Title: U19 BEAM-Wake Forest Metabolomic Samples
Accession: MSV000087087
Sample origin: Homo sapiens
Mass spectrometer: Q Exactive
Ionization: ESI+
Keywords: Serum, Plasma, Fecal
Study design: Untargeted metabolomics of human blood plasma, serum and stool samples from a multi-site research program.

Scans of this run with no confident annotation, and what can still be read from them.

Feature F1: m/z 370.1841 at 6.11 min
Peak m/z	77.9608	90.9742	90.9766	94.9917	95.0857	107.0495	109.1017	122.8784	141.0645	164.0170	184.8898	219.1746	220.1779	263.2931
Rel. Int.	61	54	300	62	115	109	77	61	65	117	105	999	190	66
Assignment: Ion C22H28NO2S+, likely [M+H]+ of C22H27NO2S; structure open. This scan alone may not settle the call.
Structure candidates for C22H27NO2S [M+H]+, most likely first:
- CC(C)(C)CC(C)(C)c1ccc(O)c(Cn2c(=O)sc3ccccc32)c1 (in silico) 0.14
- not listed 0.86

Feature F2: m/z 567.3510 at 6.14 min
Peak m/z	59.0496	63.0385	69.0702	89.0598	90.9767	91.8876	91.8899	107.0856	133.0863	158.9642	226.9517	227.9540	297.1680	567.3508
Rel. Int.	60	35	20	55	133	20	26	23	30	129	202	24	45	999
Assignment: Ion formula probably C29H52NaO9+. This scan alone may not settle the call.

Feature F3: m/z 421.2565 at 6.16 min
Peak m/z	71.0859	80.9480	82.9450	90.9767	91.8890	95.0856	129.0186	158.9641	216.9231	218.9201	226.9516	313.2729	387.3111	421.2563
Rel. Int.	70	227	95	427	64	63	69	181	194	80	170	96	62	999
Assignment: Ion formula C22H38NaO6+; adduct and structure open. Another ion of the same compound would help confirm this. Some main peaks are unassigned, so the spectrum may be mixed.

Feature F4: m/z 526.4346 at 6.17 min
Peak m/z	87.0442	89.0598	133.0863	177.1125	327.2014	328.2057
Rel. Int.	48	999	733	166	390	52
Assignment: Fragments with one fitting formula: 133.0863 C6H13O3+, 89.0598 C4H9O2+. Often a marker: 133.0863 (polyethylene glycol unit), 89.0598 (polyethylene glycol unit); isomers are possible.

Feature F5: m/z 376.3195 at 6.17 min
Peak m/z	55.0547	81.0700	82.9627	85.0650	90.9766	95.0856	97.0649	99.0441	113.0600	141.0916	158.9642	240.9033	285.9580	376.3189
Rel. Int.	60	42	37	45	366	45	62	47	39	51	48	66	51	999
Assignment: Fragments with one fitting formula: 141.0916 C8H13O2+, 113.0600 C6H9O2+, 99.0441 C5H7O2+, 97.0649 C6H9O+, 95.0856 C7H11+, 85.0650 C5H9O+, 81.0700 C6H9+, 55.0547 C4H7+.

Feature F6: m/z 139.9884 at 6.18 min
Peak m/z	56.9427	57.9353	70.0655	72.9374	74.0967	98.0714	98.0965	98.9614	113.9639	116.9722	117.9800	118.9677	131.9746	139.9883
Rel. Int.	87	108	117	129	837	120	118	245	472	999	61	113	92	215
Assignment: Likely inorganic or metal-containing ion. This scan alone may not settle the call.

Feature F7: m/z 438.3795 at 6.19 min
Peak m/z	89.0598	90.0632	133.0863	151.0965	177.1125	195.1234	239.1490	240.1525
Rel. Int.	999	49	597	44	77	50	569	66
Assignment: Ion C23H52NO6+, likely [M+NH4]+ of C23H48O6; structure open. Likely class: Organooxygen compounds.
Structure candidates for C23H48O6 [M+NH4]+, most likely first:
- 2-[2-[2-[2-(2-tridecoxyethoxy)ethoxy]ethoxy]ethoxy]ethanol, CCCCCCCCCCCCCOCCOCCOCCOCCOCCO 0.20
- CCCCCCCCCCCC(C)OCCOCCOCCOCCOCCO (in silico) 0.11
- not listed 0.69

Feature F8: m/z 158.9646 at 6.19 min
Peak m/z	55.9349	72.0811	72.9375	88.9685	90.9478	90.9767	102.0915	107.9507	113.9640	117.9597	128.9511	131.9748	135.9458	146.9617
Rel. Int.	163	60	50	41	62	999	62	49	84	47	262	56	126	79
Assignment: Likely inorganic or metal-containing ion.

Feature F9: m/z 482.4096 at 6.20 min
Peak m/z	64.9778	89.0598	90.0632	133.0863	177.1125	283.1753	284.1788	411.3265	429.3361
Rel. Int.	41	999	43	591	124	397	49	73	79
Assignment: Fragments with one fitting formula: 133.0863 C6H13O3+, 89.0598 C4H9O2+. Often a marker: 133.0863 (polyethylene glycol unit), 89.0598 (polyethylene glycol unit); isomers are possible.

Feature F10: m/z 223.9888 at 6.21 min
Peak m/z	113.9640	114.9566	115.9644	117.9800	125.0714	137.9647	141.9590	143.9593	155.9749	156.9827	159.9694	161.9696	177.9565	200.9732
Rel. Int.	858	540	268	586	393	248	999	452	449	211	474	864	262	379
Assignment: Likely inorganic or metal-containing ion.

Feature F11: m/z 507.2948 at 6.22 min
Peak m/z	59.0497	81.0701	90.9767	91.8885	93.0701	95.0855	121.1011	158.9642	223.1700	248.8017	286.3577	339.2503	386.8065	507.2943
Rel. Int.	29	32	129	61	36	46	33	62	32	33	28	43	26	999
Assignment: Ion formula probably C26H44NaO8+. Another ion of the same compound would help confirm this.

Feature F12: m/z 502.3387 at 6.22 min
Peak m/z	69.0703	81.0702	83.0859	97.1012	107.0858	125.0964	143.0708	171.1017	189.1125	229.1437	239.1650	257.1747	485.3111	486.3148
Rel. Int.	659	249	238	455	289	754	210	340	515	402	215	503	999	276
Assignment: Ion C26H48NO8+, likely [M+NH4]+ of C26H44O8; structure open.

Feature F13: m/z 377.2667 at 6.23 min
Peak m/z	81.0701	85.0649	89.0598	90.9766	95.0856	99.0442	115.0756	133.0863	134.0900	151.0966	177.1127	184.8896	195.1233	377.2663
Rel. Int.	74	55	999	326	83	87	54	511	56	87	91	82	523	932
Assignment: Probably MG 18:2, C21H38O4, as [M+Na]+. Another ion of the same compound would help confirm this.

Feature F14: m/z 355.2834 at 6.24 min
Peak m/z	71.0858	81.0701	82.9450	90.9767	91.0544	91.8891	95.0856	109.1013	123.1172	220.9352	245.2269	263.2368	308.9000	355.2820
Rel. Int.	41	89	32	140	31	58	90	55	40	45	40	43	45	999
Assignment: Fragments with one fitting formula: 123.1172 C9H15+, 109.1013 C8H13+, 95.0856 C7H11+, 91.0544 C7H7+, 81.0701 C6H9+, 71.0858 C5H11+. Often a marker: 91.0544 (benzyl or tropylium); isomers are possible.

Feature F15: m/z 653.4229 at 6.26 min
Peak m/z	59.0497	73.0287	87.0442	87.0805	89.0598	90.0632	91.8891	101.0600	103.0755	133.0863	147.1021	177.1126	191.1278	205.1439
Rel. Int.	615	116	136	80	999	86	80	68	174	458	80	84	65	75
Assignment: Fragments with one fitting formula: 147.1021 C7H15O3+, 133.0863 C6H13O3+, 103.0755 C5H11O2+, 89.0598 C4H9O2+, 87.0805 C5H11O+, 87.0442 C4H7O2+, 73.0287 C3H5O2+, 59.0497 C3H7O+. Often a marker: 133.0863 (polyethylene glycol unit), 89.0598 (polyethylene glycol unit); isomers are possible.

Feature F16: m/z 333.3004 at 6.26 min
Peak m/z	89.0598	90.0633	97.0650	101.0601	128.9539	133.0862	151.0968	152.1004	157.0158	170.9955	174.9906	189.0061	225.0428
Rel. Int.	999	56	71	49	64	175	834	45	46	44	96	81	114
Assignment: Tentatively 2-[2-(2-tridecoxyethoxy)ethoxy]ethanol, CCCCCCCCCCCCCOCCOCCOCCO or a related isomer (C19H40O4, [M+H]+). Likely class: Organooxygen compounds.
Structure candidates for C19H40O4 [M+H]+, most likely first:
- 2-[2-(2-tridecoxyethoxy)ethoxy]ethanol, CCCCCCCCCCCCCOCCOCCOCCO 0.61
- not listed 0.39

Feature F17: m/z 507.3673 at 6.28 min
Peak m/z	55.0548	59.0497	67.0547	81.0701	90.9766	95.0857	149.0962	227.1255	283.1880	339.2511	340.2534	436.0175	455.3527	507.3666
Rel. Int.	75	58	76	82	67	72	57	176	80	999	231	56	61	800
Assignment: Ion formula probably C28H52NaO6+. Another ion of the same compound would help confirm this.

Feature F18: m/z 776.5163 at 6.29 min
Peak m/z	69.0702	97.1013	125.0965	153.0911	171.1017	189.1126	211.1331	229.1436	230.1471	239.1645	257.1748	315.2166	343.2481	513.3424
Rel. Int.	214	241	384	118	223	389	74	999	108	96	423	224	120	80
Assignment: Ion C40H74NO13+, likely [M+NH4]+ of C40H70O13; structure open.

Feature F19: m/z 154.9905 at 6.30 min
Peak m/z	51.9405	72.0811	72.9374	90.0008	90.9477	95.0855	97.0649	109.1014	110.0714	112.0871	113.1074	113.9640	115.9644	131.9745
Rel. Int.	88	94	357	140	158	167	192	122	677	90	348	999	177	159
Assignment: Reads as iron adduct ion (FeC4H7N2O+).

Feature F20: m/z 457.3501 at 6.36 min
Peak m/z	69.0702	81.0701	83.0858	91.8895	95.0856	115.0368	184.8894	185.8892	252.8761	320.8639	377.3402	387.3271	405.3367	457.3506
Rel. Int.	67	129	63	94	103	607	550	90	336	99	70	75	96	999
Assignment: Fragments with one fitting formula: 95.0856 C7H11+, 83.0858 C6H11+, 81.0701 C6H9+, 69.0702 C5H9+.

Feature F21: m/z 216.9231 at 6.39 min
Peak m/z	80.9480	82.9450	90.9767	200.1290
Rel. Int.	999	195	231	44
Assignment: Reads as salt cluster ion (C2O2ClF3Na3+).

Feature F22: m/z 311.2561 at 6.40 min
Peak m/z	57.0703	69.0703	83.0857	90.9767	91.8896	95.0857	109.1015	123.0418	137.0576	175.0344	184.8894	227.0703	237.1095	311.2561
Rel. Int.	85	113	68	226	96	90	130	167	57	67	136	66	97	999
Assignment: Ion formula C17H36NaO3+; adduct and structure open. Another ion of the same compound would help confirm this.

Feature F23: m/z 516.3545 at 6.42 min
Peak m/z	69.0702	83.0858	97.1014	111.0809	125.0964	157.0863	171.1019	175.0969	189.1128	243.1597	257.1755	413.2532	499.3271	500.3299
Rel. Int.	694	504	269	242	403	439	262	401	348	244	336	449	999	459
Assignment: Ion formula probably C27H50NO8+.

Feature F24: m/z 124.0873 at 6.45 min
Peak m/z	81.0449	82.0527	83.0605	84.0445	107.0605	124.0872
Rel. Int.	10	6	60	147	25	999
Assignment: Ion formula C6H10N3+; adduct and structure open.

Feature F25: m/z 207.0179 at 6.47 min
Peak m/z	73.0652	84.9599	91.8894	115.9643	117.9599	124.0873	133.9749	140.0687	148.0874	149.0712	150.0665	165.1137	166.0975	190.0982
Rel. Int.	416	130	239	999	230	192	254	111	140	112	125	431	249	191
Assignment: Likely inorganic or metal-containing ion. This scan alone may not settle the call.

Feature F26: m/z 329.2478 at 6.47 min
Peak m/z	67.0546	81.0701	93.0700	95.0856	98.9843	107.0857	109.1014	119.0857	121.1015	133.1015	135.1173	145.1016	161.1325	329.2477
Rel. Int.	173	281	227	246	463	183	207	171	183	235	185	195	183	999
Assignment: Ion formula C22H33O2+; adduct and structure open. Likely class: Fatty Acyls.

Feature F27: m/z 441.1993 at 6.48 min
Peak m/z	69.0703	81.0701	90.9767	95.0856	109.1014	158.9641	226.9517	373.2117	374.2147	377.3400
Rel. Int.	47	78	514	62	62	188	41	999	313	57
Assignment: Fragments with one fitting formula: 109.1014 C8H13+, 95.0856 C7H11+, 81.0701 C6H9+.

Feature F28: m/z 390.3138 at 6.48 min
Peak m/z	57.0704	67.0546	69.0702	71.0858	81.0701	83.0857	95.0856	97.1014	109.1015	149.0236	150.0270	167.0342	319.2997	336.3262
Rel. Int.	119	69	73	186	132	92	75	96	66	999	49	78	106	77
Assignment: Fragments with one fitting formula: 97.1014 C7H13+, 95.0856 C7H11+, 83.0857 C6H11+, 81.0701 C6H9+, 71.0858 C5H11+, 69.0702 C5H9+, 67.0546 C5H7+, 57.0704 C4H9+.

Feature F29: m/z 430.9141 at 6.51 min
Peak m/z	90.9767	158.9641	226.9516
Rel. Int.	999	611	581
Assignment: Reads as salt cluster ion (C6H6O12Na7+).
